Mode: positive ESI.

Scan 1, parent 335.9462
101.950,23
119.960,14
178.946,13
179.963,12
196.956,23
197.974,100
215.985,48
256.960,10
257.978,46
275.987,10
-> Reads as inorganic or metal-containing ion. Eluted at 0.6 min.

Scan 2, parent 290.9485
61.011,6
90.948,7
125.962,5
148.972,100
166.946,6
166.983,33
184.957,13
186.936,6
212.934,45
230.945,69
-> Reads as inorganic or metal-containing ion. Eluted at 0.6 min.

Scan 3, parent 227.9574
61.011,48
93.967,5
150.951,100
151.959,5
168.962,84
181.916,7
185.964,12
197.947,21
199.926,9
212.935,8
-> Reads as inorganic or metal-containing ion. Eluted at 0.6 min.

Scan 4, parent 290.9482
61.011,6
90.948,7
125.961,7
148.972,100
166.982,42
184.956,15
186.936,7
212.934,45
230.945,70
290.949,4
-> Reads as inorganic or metal-containing ion. Eluted at 0.6 min.

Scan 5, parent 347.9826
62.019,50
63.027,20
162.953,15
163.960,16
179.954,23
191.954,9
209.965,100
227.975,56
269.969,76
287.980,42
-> Reads as inorganic or metal-containing ion. Eluted at 0.6 min.

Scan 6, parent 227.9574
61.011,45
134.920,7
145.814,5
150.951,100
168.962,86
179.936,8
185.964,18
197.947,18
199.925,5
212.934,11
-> Reads as inorganic or metal-containing ion. Eluted at 0.6 min.

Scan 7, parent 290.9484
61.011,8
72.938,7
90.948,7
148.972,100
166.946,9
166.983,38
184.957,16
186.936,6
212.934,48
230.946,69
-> Reads as inorganic or metal-containing ion. Eluted at 0.6 min.

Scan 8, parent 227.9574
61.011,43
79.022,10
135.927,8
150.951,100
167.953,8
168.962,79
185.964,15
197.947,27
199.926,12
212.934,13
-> Reads as inorganic or metal-containing ion. Eluted at 0.7 min.

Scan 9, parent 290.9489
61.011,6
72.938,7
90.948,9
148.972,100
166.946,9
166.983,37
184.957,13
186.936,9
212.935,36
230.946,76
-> Reads as inorganic or metal-containing ion. Eluted at 0.7 min.

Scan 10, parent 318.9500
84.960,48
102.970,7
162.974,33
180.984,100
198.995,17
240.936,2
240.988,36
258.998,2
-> Reads as inorganic or metal-containing ion. Eluted at 0.7 min.

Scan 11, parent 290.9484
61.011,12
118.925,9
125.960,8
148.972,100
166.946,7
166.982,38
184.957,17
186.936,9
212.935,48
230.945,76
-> Reads as inorganic or metal-containing ion. Eluted at 0.7 min.

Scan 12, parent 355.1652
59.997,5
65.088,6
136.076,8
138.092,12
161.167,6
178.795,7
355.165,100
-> Best ion formula, uncertain: C20H23N2O4+. Eluted at 0.8 min.

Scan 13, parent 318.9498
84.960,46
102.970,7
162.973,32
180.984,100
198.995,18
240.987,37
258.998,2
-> Reads as inorganic or metal-containing ion. Eluted at 0.8 min.

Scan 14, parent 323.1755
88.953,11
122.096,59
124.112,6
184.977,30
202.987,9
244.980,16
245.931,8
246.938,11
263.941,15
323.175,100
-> Low-mass fragments fit 124.112 C8H14N+, 122.096 C8H12N+. Eluted at 0.9 min.

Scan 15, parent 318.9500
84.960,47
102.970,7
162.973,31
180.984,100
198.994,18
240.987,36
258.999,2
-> Reads as inorganic or metal-containing ion. Eluted at 1.0 min.

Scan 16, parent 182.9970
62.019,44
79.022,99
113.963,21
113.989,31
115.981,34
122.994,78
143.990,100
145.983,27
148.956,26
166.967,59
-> Reads as iron adduct ion (FeC4H7N4O+). This scan alone may not settle the call. Eluted at 1.0 min.

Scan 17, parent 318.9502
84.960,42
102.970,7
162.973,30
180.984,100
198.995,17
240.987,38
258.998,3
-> Reads as inorganic or metal-containing ion. Eluted at 1.0 min.

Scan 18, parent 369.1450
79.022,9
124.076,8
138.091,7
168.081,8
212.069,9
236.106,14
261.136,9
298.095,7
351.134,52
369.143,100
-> Best ion formula, uncertain: C20H21N2O5+. This scan alone may not settle the call. Eluted at 1.0 min.
Peak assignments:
124.076 C7H10NO+
138.091 C8H12NO+
168.081 C12H10N+
212.069 C13H10NO2+ (loss of C7H11NO3)
236.106 C16H14NO+ (loss of C4H7NO4)
351.134 C20H19N2O4+ (loss of H2O)
369.143 C20H21N2O5+ (precursor)

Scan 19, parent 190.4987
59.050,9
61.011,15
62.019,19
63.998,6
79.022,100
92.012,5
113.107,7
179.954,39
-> Unknown. Eluted at 1.1 min.

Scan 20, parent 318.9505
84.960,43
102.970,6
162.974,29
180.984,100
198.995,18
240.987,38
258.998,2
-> Reads as inorganic or metal-containing ion. Eluted at 1.1 min.

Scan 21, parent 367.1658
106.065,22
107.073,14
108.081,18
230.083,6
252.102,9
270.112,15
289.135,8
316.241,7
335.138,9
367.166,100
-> [M+H]+ of C21H22N2O4; probably picralinal, CC=C1CN2C3CC45c6ccccc6NC4(O3)C2CC1C5(C=O)C(=O)OC or a near isomer. Likely class: Corynanthean-type alkaloids. Eluted at 1.1 min.
Peak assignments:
106.065 C7H8N+
108.081 C7H10N+
230.083 C13H12NO3+ (loss of C8H11NO)
252.102 C16H14NO2+ (loss of C5H9NO2)
270.112 C16H16NO3+ (loss of C5H7NO)
289.135 C19H17N2O+ (loss of C2H6O3)
335.138 C20H19N2O3+ (loss of CH4O)
367.166 C21H23N2O4+ (precursor)
Candidates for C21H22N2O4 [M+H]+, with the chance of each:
picralinal, CC=C1CN2C3CC45c6ccccc6NC4(O3)C2CC1C5(C=O)C(=O)OC, p=0.31
not listed, p=0.69

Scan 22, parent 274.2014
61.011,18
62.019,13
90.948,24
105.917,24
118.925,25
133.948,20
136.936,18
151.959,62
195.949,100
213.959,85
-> Reads as inorganic or metal-containing ion. Eluted at 1.1 min.

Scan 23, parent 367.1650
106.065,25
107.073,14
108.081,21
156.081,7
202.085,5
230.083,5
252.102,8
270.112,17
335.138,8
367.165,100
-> [M+H]+ of C21H22N2O4; probably picralinal, CC=C1CN2C3CC45c6ccccc6NC4(O3)C2CC1C5(C=O)C(=O)OC or a near isomer. Eluted at 1.2 min.
Peak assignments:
106.065 C7H8N+
108.081 C7H10N+
156.081 C11H10N+
202.085 C12H12NO2+ (loss of C9H11NO2)
252.102 C16H14NO2+ (loss of C5H9NO2)
270.112 C16H16NO3+ (loss of C5H7NO)
335.138 C20H19N2O3+ (loss of CH4O)
367.165 C21H23N2O4+ (precursor)
Candidates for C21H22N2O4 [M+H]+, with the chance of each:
picralinal, CC=C1CN2C3CC45c6ccccc6NC4(O3)C2CC1C5(C=O)C(=O)OC, p=0.31
not listed, p=0.69

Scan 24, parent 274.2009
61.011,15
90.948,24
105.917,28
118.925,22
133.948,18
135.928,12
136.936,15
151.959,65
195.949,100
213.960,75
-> Reads as inorganic or metal-containing ion. Eluted at 1.2 min.

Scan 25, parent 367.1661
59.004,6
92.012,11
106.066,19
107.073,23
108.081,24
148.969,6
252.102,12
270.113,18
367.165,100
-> [M+H]+ of C21H22N2O4; probably picralinal, CC=C1CN2C3CC45c6ccccc6NC4(O3)C2CC1C5(C=O)C(=O)OC or a near isomer. Eluted at 1.2 min.
Peak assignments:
106.066 C7H8N+
108.081 C7H10N+
252.102 C16H14NO2+ (loss of C5H9NO2)
270.113 C16H16NO3+ (loss of C5H7NO)
367.165 C21H23N2O4+ (precursor)
Candidates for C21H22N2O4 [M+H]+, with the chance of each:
picralinal, CC=C1CN2C3CC45c6ccccc6NC4(O3)C2CC1C5(C=O)C(=O)OC, p=0.31
not listed, p=0.69

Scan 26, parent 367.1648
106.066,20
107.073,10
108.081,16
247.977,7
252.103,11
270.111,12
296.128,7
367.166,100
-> [M+H]+ of C21H22N2O4; probably picralinal, CC=C1CN2C3CC45c6ccccc6NC4(O3)C2CC1C5(C=O)C(=O)OC or a near isomer. Eluted at 1.2 min.
Peak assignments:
106.066 C7H8N+
108.081 C7H10N+
252.103 C16H14NO2+ (loss of C5H9NO2)
270.111 C16H16NO3+ (loss of C5H7NO)
296.128 C18H18NO3+ (loss of C3H5NO)
367.166 C21H23N2O4+ (precursor)
Candidates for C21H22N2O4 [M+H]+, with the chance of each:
picralinal, CC=C1CN2C3CC45c6ccccc6NC4(O3)C2CC1C5(C=O)C(=O)OC, p=0.31
not listed, p=0.69

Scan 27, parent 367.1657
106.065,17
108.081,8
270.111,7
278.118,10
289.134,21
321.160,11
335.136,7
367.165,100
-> [M+H]+ of C21H22N2O4, probably picralinal, CC=C1CN2C3CC45c6ccccc6NC4(O3)C2CC1C5(C=O)C(=O)OC. Eluted at 1.3 min.
Peak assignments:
106.065 C7H8N+
108.081 C7H10N+
270.111 C16H16NO3+ (loss of C5H7NO)
278.118 C18H16NO2+ (loss of C3H7NO2)
289.134 C19H17N2O+ (loss of C2H6O3)
321.160 C20H21N2O2+ (loss of CH2O2)
335.136 C20H19N2O3+ (loss of CH4O)
367.165 C21H23N2O4+ (precursor)
Candidates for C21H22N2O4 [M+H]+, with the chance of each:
picralinal, CC=C1CN2C3CC45c6ccccc6NC4(O3)C2CC1C5(C=O)C(=O)OC, p=0.75
not listed, p=0.25

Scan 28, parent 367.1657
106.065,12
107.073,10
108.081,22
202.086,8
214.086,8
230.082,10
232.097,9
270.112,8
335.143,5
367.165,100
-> [M+H]+ of C21H22N2O4; probably picralinal, CC=C1CN2C3CC45c6ccccc6NC4(O3)C2CC1C5(C=O)C(=O)OC or a near isomer. Eluted at 1.4 min.
Peak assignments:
106.065 C7H8N+
108.081 C7H10N+
202.086 C12H12NO2+ (loss of C9H11NO2)
214.086 C13H12NO2+ (loss of C8H11NO2)
230.082 C13H12NO3+ (loss of C8H11NO)
232.097 C13H14NO3+ (loss of C8H9NO)
270.112 C16H16NO3+ (loss of C5H7NO)
367.165 C21H23N2O4+ (precursor)
Candidates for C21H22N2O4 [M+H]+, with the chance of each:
picralinal, CC=C1CN2C3CC45c6ccccc6NC4(O3)C2CC1C5(C=O)C(=O)OC, p=0.30
not listed, p=0.70

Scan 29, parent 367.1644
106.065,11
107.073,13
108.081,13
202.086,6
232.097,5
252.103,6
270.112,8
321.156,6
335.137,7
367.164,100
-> [M+H]+ of C21H22N2O4; probably picralinal, CC=C1CN2C3CC45c6ccccc6NC4(O3)C2CC1C5(C=O)C(=O)OC or a near isomer. Eluted at 1.4 min.
Peak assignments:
106.065 C7H8N+
108.081 C7H10N+
202.086 C12H12NO2+ (loss of C9H11NO2)
232.097 C13H14NO3+ (loss of C8H9NO)
252.103 C16H14NO2+ (loss of C5H9NO2)
270.112 C16H16NO3+ (loss of C5H7NO)
335.137 C20H19N2O3+ (loss of CH4O)
367.164 C21H23N2O4+ (precursor)
Candidates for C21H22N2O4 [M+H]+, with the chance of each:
picralinal, CC=C1CN2C3CC45c6ccccc6NC4(O3)C2CC1C5(C=O)C(=O)OC, p=0.30
not listed, p=0.70

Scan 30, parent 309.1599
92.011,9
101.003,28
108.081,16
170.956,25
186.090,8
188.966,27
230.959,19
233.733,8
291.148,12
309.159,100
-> Ion C19H21N2O2+, likely [M+H]+ of C19H20N2O2; structure open. Eluted at 1.5 min.

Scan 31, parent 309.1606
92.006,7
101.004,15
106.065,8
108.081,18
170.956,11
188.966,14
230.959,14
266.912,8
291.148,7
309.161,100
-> Ion C19H21N2O2+, likely [M+H]+ of C19H20N2O2; structure open. Eluted at 1.5 min.

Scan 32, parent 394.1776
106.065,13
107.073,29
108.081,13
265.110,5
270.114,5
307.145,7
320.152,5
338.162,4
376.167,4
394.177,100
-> Ion C22H24N3O4+, likely [M+H]+ of C22H23N3O4; structure open. Eluted at 1.5 min.
Peak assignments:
106.065 C7H8N+
108.081 C7H10N+
270.114 C16H16NO3+ (loss of C6H8N2O)
307.145 C19H19N2O2+ (loss of C3H5NO2)
376.167 C22H22N3O3+ (loss of H2O)
394.177 C22H24N3O4+ (precursor)

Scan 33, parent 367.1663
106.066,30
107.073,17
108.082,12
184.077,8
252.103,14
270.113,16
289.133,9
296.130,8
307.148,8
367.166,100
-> [M+H]+ of C21H22N2O4; probably picralinal, CC=C1CN2C3CC45c6ccccc6NC4(O3)C2CC1C5(C=O)C(=O)OC or a near isomer. Eluted at 1.5 min.
Peak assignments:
106.066 C7H8N+
108.082 C7H10N+
184.077 C12H10NO+ (loss of C9H13NO3)
252.103 C16H14NO2+ (loss of C5H9NO2)
270.113 C16H16NO3+ (loss of C5H7NO)
289.133 C19H17N2O+ (loss of C2H6O3)
367.166 C21H23N2O4+ (precursor)
Candidates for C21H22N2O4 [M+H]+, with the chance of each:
picralinal, CC=C1CN2C3CC45c6ccccc6NC4(O3)C2CC1C5(C=O)C(=O)OC, p=0.31
not listed, p=0.69

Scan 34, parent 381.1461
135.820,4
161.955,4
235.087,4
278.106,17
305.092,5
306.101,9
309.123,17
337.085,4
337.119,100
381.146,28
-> Formula candidates: C19H26O6P+, score 0.44. Eluted at 1.5 min.

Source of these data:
Acquired on: LTQ Orbitrap
Preparation in this study: Purified compounds analysed on an LTQ Orbitrap in positive mode.
Material: purified plant natural compounds
Method: LTQ Orbitrap, positive mode
Run type: standard
Data set: MSMS-Chooser-[PF077-STDS-01]
